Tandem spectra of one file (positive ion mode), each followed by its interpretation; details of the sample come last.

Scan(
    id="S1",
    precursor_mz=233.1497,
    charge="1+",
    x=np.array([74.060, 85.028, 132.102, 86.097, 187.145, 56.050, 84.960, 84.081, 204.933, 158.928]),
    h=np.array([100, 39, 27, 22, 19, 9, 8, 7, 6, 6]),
    ion=["C3H8NO+", "C4H5O2+", "C6H14NO2+", "C5H12N+", "C9H19N2O2+ (CH2O2 lost)", "C3H6N+", "", "C5H10N+", "", ""]
)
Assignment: Ion C10H21N2O4+, likely [M+H]+ of C10H20N2O4; structure open. Estimated probability 0.95. It comes off at 0.6 min.
Ranked candidates for C10H20N2O4 [M+H]+: Threonylleucine, CC(C)CC(NC(=O)C(N)C(C)O)C(=O)O (30%) | Thr-Ile, CCC(C)C(NC(=O)C(N)C(C)O)C(=O)O (10%) | not listed (60%)

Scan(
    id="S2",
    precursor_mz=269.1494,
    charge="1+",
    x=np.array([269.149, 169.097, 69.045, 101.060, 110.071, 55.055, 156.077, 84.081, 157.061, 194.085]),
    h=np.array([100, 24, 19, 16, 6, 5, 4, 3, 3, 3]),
    ion=["precursor", "C8H13N2O2+", "C3H5N2+", "C5H9O2+", "", "C4H7+", "", "C5H10N+", "C6H9N2O3+", ""]
)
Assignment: Ion formula probably C13H21N2O4+. This ion alone may not settle the call. Estimated probability 0.82. It comes off at 0.6 min.

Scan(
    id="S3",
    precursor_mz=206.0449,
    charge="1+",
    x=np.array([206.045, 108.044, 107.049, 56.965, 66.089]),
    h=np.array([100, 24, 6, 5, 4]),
    ion=["precursor", "C6H6NO+ (C4H2O3 lost)", "C7H7O+ (C3HNO3 lost)", "", ""]
)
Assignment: Ion formula probably C10H8NO4+. Estimated probability 0.90. It comes off at 0.6 min.
Ranked candidates for C10H7NO4 [M+H]+: 8-hydroxy-4-methyl-1H-quinoline-2,5,6-trione, Cc1cc(=O)[nH]c2c1C(=O)C(=O)C=C2O (6%) | O=c1ccc(=O)on2cccccc-2o1 (4%) | not listed (90%)

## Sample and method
Organism: Rattus
Mass spectrometer: Q Exactive
Preparation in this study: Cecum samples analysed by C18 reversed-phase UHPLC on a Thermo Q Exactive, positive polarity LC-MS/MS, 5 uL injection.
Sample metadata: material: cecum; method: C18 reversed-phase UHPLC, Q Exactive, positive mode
Study: SEED - Rat Cecum
